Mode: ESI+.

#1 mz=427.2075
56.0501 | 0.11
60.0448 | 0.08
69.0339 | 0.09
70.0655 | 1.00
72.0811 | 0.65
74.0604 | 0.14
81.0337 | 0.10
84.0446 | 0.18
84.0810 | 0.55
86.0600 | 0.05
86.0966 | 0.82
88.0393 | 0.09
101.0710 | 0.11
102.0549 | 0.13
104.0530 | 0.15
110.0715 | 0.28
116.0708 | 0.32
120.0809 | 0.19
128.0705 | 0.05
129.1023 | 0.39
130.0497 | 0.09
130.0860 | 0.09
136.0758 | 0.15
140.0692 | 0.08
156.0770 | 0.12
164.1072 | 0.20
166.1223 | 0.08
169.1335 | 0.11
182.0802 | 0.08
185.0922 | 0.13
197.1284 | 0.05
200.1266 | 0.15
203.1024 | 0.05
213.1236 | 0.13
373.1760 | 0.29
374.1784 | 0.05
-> Mass differences fit 3 H2O to 373.1760. Small ions: 164.1072 C10H14NO+, 136.0758 C8H10NO+, 130.0497 C5H8NO3+, 120.0809 C8H10N+, 116.0708 C5H10NO2+, 102.0549 C4H8NO2+, 101.0710 C4H9N2O+, 88.0393 C3H6NO2+, 86.0966 C5H12N+, 84.0810 C5H10N+, 84.0446 C4H6NO+, 81.0337 C5H5O+, 74.0604 C3H8NO+, 72.0811 C4H10N+, 70.0655 C4H8N+, 69.0339 C4H5O+, 60.0448 C2H6NO+, 56.0501 C3H6N+. Commonly read as 120.0809 (phenylalanine immonium), 86.0966 (leucine or isoleucine immonium), 84.0810 (lysine or pipecolate immonium), though other structures fit. Formula candidates: C19H28N6NaO4+, score 0.33. Eluted at 87 s.

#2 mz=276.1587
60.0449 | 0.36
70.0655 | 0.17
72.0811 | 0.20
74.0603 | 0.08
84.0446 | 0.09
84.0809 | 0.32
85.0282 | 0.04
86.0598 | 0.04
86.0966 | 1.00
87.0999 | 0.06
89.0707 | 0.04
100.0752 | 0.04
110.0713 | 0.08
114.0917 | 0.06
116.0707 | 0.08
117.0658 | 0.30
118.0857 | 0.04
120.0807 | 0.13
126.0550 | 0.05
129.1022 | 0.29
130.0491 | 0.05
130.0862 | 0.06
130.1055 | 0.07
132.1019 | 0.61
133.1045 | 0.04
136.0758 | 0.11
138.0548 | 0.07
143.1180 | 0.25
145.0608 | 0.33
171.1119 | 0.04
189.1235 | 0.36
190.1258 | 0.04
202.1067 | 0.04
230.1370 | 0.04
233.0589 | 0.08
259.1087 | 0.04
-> Small ions: 136.0758 C8H10NO+, 120.0807 C8H10N+, 116.0707 C5H10NO2+, 114.0917 C6H12NO+, 86.0966 C5H12N+, 84.0809 C5H10N+, 84.0446 C4H6NO+, 74.0603 C3H8NO+, 72.0811 C4H10N+, 70.0655 C4H8N+, 60.0449 C2H6NO+. Commonly read as 86.0966 (leucine or isoleucine immonium), 84.0809 (lysine or pipecolate immonium), 70.0655 (proline immonium), though other structures fit. Eluted at 49 s.

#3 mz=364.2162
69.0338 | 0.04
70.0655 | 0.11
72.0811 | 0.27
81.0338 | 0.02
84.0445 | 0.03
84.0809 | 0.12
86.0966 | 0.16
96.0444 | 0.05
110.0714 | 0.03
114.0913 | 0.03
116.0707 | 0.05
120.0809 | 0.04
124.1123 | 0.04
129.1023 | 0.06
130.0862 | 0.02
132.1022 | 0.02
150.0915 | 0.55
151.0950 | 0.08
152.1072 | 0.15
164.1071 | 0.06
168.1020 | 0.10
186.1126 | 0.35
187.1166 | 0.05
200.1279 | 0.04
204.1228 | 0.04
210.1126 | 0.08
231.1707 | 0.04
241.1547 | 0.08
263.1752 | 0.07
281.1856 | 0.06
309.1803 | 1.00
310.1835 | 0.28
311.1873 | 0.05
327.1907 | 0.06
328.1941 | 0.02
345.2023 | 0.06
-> Small ions: 164.1071 C10H14NO+, 152.1072 C9H14NO+, 150.0915 C9H12NO+, 116.0707 C5H10NO2+, 86.0966 C5H12N+, 84.0809 C5H10N+, 72.0811 C4H10N+, 70.0655 C4H8N+. Commonly read as 86.0966 (leucine or isoleucine immonium), though other structures fit. Eluted at 86 s.

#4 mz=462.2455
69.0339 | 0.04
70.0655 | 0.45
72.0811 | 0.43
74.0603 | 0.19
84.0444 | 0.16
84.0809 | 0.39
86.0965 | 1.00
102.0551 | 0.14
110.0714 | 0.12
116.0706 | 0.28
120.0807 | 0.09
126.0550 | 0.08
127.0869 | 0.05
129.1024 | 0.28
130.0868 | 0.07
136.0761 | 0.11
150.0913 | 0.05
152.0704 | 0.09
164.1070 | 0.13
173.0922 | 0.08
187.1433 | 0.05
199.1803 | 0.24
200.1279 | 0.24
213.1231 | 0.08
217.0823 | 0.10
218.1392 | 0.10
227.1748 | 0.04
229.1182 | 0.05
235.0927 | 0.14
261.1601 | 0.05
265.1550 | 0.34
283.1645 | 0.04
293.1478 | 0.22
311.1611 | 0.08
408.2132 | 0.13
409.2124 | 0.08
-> Mass differences fit 3 H2O to 408.2132. Small ions: 173.0922 C7H13N2O3+, 136.0761 C8H10NO+, 130.0868 C6H12NO2+, 120.0807 C8H10N+, 116.0706 C5H10NO2+, 102.0551 C4H8NO2+, 86.0965 C5H12N+, 84.0809 C5H10N+, 84.0444 C4H6NO+, 74.0603 C3H8NO+, 72.0811 C4H10N+, 70.0655 C4H8N+. Commonly read as 86.0965 (leucine or isoleucine immonium), 84.0809 (lysine or pipecolate immonium), 84.0444 (glutamate or glutamine fragment), though other structures fit. Formula candidates: C20H36N3O9+, score 0.13. Eluted at 82 s.

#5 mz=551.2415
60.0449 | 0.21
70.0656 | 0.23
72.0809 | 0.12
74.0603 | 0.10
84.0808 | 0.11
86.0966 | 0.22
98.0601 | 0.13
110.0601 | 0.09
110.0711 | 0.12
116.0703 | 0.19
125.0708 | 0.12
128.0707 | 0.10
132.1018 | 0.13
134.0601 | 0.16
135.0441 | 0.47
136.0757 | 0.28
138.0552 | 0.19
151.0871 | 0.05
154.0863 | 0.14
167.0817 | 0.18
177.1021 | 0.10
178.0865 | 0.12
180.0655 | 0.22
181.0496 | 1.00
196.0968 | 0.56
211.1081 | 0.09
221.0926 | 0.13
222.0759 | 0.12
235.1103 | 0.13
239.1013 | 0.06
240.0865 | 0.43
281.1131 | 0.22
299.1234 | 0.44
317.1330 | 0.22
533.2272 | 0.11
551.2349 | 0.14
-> Small ions: 167.0817 C8H11N2O2+, 138.0552 C7H8NO2+, 128.0707 C6H10NO2+, 116.0703 C5H10NO2+, 110.0711 C5H8N3+, 86.0966 C5H12N+, 84.0808 C5H10N+, 74.0603 C3H8NO+, 72.0809 C4H10N+, 70.0656 C4H8N+, 60.0449 C2H6NO+. Commonly read as 86.0966 (leucine or isoleucine immonium), 70.0656 (proline immonium), though other structures fit. Formula candidates: C27H39N2O8S+, score 0.32. Eluted at 74 s.

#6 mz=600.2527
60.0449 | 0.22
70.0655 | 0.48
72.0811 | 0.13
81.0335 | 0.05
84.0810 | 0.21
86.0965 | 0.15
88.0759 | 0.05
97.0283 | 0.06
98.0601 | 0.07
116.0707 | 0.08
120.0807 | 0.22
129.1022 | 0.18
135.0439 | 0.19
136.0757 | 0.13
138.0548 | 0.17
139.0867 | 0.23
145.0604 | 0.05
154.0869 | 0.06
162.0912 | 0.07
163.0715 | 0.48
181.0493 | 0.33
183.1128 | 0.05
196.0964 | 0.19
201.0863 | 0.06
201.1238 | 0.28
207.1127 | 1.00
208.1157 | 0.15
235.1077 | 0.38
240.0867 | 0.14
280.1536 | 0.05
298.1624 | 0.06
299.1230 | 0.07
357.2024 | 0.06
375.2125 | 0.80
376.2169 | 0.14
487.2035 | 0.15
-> Small ions: 154.0869 C8H12NO2+, 145.0604 C5H9N2O3+, 120.0807 C8H10N+, 116.0707 C5H10NO2+, 88.0759 C4H10NO+, 86.0965 C5H12N+, 84.0810 C5H10N+, 72.0811 C4H10N+, 70.0655 C4H8N+, 60.0449 C2H6NO+. Commonly read as 120.0807 (phenylalanine immonium), 84.0810 (lysine or pipecolate immonium), 70.0655 (proline immonium), though other structures fit. Eluted at 79 s.

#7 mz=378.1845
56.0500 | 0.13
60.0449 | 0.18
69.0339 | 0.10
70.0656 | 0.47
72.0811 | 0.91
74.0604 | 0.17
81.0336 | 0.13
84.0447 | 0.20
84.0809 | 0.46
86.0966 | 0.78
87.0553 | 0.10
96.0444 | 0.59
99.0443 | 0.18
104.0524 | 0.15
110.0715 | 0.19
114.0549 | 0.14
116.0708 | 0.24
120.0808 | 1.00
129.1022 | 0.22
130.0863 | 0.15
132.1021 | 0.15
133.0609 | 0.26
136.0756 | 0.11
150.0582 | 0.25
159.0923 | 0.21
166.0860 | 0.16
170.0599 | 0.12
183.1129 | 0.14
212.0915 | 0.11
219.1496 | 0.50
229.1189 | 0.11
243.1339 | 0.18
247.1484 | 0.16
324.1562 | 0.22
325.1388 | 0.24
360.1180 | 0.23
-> Small ions: 132.1021 C6H14NO2+, 120.0808 C8H10N+, 116.0708 C5H10NO2+, 114.0549 C5H8NO2+, 99.0443 C5H7O2+, 87.0553 C3H7N2O+, 86.0966 C5H12N+, 84.0809 C5H10N+, 84.0447 C4H6NO+, 81.0336 C5H5O+, 74.0604 C3H8NO+, 72.0811 C4H10N+, 70.0656 C4H8N+, 69.0339 C4H5O+, 60.0449 C2H6NO+, 56.0500 C3H6N+. Commonly read as 120.0808 (phenylalanine immonium), 86.0966 (leucine or isoleucine immonium), 84.0809 (lysine or pipecolate immonium), though other structures fit. Formula candidates: C19H28N3O3S+, score 0.33. Eluted at 57 s.

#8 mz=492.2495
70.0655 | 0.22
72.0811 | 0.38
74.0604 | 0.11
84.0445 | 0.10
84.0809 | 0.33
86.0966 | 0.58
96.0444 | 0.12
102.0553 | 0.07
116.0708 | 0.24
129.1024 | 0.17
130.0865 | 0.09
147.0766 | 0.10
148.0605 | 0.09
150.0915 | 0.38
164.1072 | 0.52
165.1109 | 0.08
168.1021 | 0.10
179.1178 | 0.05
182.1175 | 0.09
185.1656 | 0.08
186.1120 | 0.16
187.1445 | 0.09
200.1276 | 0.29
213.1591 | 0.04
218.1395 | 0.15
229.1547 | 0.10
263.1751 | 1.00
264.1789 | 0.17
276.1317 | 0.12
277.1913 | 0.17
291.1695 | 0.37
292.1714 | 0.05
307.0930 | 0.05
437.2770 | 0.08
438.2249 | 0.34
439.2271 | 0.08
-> Small ions: 164.1072 C10H14NO+, 150.0915 C9H12NO+, 147.0766 C5H11N2O3+, 130.0865 C6H12NO2+, 116.0708 C5H10NO2+, 102.0553 C4H8NO2+, 86.0966 C5H12N+, 84.0809 C5H10N+, 84.0445 C4H6NO+, 74.0604 C3H8NO+, 72.0811 C4H10N+, 70.0655 C4H8N+. Commonly read as 86.0966 (leucine or isoleucine immonium), 84.0809 (lysine or pipecolate immonium), 70.0655 (proline immonium), though other structures fit. Eluted at 50 s.

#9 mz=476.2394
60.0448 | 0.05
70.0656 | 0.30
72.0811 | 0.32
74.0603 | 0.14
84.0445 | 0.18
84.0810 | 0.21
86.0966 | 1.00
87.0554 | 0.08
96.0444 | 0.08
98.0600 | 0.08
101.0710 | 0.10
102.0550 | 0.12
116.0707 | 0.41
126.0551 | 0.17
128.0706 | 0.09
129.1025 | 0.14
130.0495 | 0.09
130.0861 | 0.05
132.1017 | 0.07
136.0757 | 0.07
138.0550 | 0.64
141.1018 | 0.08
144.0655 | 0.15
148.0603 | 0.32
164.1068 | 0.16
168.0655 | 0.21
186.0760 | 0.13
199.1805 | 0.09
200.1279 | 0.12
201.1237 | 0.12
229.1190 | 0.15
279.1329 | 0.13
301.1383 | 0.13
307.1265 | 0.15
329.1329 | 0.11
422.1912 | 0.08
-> Small ions: 144.0655 C6H10NO3+, 130.0495 C5H8NO3+, 126.0551 C6H8NO2+, 116.0707 C5H10NO2+, 102.0550 C4H8NO2+, 101.0710 C4H9N2O+, 87.0554 C3H7N2O+, 86.0966 C5H12N+, 84.0810 C5H10N+, 84.0445 C4H6NO+, 74.0603 C3H8NO+, 72.0811 C4H10N+, 70.0656 C4H8N+. Commonly read as 86.0966 (leucine or isoleucine immonium), 84.0810 (lysine or pipecolate immonium), 84.0445 (glutamate or glutamine fragment), though other structures fit. Formula candidates: C24H34N3O7+, score 0.21. Eluted at 66 s.

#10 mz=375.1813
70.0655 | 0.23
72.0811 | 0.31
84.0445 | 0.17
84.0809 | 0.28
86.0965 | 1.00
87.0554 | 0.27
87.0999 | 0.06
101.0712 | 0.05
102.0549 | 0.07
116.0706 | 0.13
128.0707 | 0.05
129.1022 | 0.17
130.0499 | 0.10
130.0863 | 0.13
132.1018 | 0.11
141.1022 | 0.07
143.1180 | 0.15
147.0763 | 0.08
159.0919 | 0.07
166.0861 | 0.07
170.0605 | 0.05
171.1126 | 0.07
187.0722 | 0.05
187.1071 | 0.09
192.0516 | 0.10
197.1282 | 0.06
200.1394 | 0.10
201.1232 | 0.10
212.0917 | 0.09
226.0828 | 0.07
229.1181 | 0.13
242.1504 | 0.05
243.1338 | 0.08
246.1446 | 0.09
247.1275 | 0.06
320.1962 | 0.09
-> Small ions: 159.0919 C10H11N2+, 147.0763 C5H11N2O3+, 130.0499 C5H8NO3+, 116.0706 C5H10NO2+, 102.0549 C4H8NO2+, 101.0712 C4H9N2O+, 87.0554 C3H7N2O+, 86.0965 C5H12N+, 84.0809 C5H10N+, 84.0445 C4H6NO+, 72.0811 C4H10N+, 70.0655 C4H8N+. Commonly read as 86.0965 (leucine or isoleucine immonium), 84.0809 (lysine or pipecolate immonium), 84.0445 (glutamate or glutamine fragment), though other structures fit. Eluted at 46 s.

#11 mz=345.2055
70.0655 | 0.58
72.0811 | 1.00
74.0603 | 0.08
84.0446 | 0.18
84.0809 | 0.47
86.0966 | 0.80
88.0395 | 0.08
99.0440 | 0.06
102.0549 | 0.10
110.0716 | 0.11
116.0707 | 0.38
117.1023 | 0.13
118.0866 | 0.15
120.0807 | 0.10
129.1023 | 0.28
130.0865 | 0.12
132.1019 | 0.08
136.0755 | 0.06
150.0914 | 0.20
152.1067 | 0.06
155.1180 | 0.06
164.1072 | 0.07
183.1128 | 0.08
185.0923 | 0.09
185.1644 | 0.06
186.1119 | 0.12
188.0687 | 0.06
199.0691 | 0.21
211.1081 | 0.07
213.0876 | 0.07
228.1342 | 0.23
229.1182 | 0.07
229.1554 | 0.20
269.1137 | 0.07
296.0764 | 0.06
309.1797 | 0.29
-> Small ions: 164.1072 C10H14NO+, 130.0865 C6H12NO2+, 120.0807 C8H10N+, 118.0866 C5H12NO2+, 117.1023 C5H13N2O+, 116.0707 C5H10NO2+, 102.0549 C4H8NO2+, 88.0395 C3H6NO2+, 86.0966 C5H12N+, 84.0809 C5H10N+, 84.0446 C4H6NO+, 74.0603 C3H8NO+, 72.0811 C4H10N+, 70.0655 C4H8N+. Commonly read as 86.0966 (leucine or isoleucine immonium), 84.0809 (lysine or pipecolate immonium), 84.0446 (glutamate or glutamine fragment), though other structures fit. Eluted at 74 s.

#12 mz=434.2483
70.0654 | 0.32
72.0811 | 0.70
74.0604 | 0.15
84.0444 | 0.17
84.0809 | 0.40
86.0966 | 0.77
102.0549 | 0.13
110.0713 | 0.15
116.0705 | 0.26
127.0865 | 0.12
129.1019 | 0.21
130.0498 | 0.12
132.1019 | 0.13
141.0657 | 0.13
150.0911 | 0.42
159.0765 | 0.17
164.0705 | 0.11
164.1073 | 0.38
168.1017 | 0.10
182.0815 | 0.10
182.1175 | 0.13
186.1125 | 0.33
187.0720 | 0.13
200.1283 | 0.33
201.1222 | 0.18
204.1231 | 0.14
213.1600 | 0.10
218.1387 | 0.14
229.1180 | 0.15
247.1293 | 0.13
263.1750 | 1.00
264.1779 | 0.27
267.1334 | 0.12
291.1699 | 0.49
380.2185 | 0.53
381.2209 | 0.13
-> Mass differences fit 3 H2O to 380.2185. Small ions: 164.1073 C10H14NO+, 159.0765 C6H11N2O3+, 141.0657 C6H9N2O2+, 130.0498 C5H8NO3+, 116.0705 C5H10NO2+, 110.0713 C5H8N3+, 102.0549 C4H8NO2+, 86.0966 C5H12N+, 84.0809 C5H10N+, 84.0444 C4H6NO+, 74.0604 C3H8NO+, 72.0811 C4H10N+, 70.0654 C4H8N+. Commonly read as 110.0713 (histidine immonium), 86.0966 (leucine or isoleucine immonium), 84.0809 (lysine or pipecolate immonium), though other structures fit. Eluted at 69 s.

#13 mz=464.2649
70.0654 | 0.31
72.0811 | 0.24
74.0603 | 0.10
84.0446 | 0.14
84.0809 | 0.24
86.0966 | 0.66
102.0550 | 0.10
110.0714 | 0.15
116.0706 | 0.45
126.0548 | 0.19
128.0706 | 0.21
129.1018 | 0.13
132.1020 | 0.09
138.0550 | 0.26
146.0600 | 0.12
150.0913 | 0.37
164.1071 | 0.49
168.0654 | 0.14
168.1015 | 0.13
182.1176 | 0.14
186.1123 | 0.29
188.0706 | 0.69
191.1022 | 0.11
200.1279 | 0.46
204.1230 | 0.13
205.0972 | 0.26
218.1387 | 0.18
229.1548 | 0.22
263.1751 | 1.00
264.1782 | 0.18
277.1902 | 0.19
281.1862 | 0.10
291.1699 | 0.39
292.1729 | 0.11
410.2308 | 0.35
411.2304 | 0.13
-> Small ions: 116.0706 C5H10NO2+, 102.0550 C4H8NO2+, 86.0966 C5H12N+, 84.0809 C5H10N+, 84.0446 C4H6NO+, 74.0603 C3H8NO+, 72.0811 C4H10N+, 70.0654 C4H8N+. Commonly read as 86.0966 (leucine or isoleucine immonium), 84.0809 (lysine or pipecolate immonium), 70.0654 (proline immonium), though other structures fit. Eluted at 61 s.

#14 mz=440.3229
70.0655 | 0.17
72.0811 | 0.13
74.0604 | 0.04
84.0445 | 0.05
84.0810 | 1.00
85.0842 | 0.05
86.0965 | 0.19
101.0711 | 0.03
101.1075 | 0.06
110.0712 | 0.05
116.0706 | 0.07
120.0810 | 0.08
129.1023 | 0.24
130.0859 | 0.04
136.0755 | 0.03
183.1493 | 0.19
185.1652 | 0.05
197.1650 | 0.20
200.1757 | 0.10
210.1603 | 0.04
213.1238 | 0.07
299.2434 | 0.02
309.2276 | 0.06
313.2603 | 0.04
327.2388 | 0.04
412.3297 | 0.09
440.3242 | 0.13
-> Formula candidates: C22H42N5O4+, score 0.80. Top candidate: [M+H]+ of C22H41N5O4. If C22H42N5O4+: fragment formulas: 412.3297 C21H42N5O3+, 309.2276 C16H29N4O2+, 213.1238 C10H17N2O3+, 200.1757 C10H22N3O+, 197.1650 C11H21N2O+, 185.1652 C10H21N2O+, 183.1493 C10H19N2O+, 120.0810 C8H10N+, 116.0706 C5H10NO2+, 110.0712 C5H8N3+, 101.1075 C5H13N2+, 86.0965 C5H12N+, 84.0810 C5H10N+, 84.0445 C4H6NO+, 74.0604 C3H8NO+, 72.0811 C4H10N+, 70.0655 C4H8N+. Eluted at 72 s.

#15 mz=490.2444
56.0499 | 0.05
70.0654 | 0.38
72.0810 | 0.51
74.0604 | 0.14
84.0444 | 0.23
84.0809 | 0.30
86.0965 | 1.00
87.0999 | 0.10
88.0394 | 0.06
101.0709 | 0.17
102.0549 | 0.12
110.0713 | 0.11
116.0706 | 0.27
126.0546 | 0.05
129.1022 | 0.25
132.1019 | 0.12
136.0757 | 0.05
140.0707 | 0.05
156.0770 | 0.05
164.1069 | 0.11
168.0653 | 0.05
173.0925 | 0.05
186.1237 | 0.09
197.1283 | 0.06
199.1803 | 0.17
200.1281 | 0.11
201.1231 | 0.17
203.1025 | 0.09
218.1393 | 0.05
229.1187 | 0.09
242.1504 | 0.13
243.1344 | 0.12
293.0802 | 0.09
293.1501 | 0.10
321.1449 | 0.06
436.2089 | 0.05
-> Small ions: 116.0706 C5H10NO2+, 102.0549 C4H8NO2+, 101.0709 C4H9N2O+, 88.0394 C3H6NO2+, 86.0965 C5H12N+, 84.0809 C5H10N+, 84.0444 C4H6NO+, 74.0604 C3H8NO+, 72.0810 C4H10N+, 70.0654 C4H8N+, 56.0499 C3H6N+. Commonly read as 86.0965 (leucine or isoleucine immonium), 84.0809 (lysine or pipecolate immonium), 84.0444 (glutamate or glutamine fragment), though other structures fit. Eluted at 80 s.

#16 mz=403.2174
70.0655 | 0.22 = C4H8N+
72.0811 | 1.00 = C4H10N+
74.0602 | 0.08 = C3H8NO+
81.0337 | 0.05 = C5H5O+
84.0445 | 0.13 = C4H6NO+
84.0809 | 0.28 = C5H10N+
86.0965 | 0.77 = C5H12N+
88.0394 | 0.06 = C3H6NO2+
101.0711 | 0.09 = C4H9N2O+
102.0549 | 0.05 = C4H8NO2+
110.0713 | 0.08 = C5H8N3+
114.0661 | 0.05 = C4H8N3O+
116.0706 | 0.20 = C5H10NO2+
120.0808 | 0.05 = C8H10N+
128.0705 | 0.05 = C6H10NO2+
129.1022 | 0.46
130.0499 | 0.07 = C5H8NO3+
130.0861 | 0.07 = C6H12NO2+
136.0752 | 0.09 = C8H10NO+
142.0865 | 0.05 = C7H12NO2+
143.1176 | 0.05 = C7H15N2O+
148.0602 | 0.18 = C5H10NO4+
148.1123 | 0.05 = C10H14N+
157.0973 | 0.13 = C7H13N2O2+
157.1337 | 0.07 = C8H17N2O+
164.0706 | 0.07 = C9H10NO2+
182.0809 | 0.06 = C9H12NO3+
185.1649 | 0.39 = C10H21N2O+
187.1073 | 0.06 = C8H15N2O3+
191.0661 | 0.05 = C6H11N2O5+
201.1231 | 0.06 = C9H17N2O3+
206.0450 | 0.06 = C10H8NO4+
213.1599 | 0.19 = C11H21N2O2+
217.1193 | 0.04 = C9H17N2O4+
247.1284 | 0.20 = C10H19N2O5+
256.1646 | 0.05 = C12H22N3O3+
-> Ion formula probably C17H31N4O7+. Eluted at 46 s.

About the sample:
Organism or sample type: Mus musculus
MS platform: Q Exactive
Preparation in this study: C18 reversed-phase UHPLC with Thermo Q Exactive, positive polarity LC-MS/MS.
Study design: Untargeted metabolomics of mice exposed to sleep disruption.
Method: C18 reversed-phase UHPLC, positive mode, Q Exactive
Strain: C57BL/6N
Treatment: sleep disruption (group not specified)
Study: ONR MouseStudy
Repository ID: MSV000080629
